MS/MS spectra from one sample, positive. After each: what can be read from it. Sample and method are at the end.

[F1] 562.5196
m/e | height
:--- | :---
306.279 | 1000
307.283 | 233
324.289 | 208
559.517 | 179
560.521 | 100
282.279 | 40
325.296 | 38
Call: Likely formula C36H67NO3 ([M+H]+, ion C36H68NO3+). Estimated probability 0.72. Retention 11.9 min.
Peak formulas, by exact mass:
282.279 C18H36NO+
306.279 C20H36NO+
324.289 C20H38NO2+
Candidates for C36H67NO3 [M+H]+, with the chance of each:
CCCCCC=CCC=CCCCCCCCC(=O)NCCOC(=O)CCCCCCCCCCCCCCC (in silico) (15%)
2-(hexadecanoylamino)ethyl (9Z,12Z)-octadeca-9,12-dienoate, CCCCCC=CCC=CCCCCCCCC(=O)OCCNC(=O)CCCCCCCCCCCCCCC (3%)
something else (82%)

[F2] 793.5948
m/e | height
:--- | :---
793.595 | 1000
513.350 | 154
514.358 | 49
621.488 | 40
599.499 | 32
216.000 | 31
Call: Likely formula C48H82O7 ([M+Na]+, ion C48H82NaO7+). This scan alone may not settle the call. Estimated probability 0.74. Retention 12.4 min.
Peak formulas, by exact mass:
513.350 C30H50NaO5+
514.358 C30H51NaO5+•
793.595 C48H82NaO7+ (precursor)

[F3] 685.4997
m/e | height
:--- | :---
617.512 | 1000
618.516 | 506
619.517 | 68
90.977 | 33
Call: Candidate ion formulas, none certain: C40H70NaO7+ (score 0.09, explains 74%). Retention 12.6 min.

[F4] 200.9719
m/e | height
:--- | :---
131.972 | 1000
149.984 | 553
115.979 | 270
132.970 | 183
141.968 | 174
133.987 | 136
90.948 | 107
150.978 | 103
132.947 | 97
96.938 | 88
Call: Likely inorganic or metal-containing ion. Estimated probability 0.80. Retention 13.4 min.

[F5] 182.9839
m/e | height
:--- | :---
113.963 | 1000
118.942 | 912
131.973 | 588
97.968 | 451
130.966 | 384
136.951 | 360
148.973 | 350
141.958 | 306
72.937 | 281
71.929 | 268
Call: Likely inorganic or metal-containing ion. Estimated probability 0.80. Retention 13.6 min.

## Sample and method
Source given for the study: food metagenome
Acquired on: maXis
Extract: ethanol-water (19:1)
Food source: plant
Material: donut wine
Method: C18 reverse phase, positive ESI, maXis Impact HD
Study: GFOP - Food - Italy - Italy plate2
Repository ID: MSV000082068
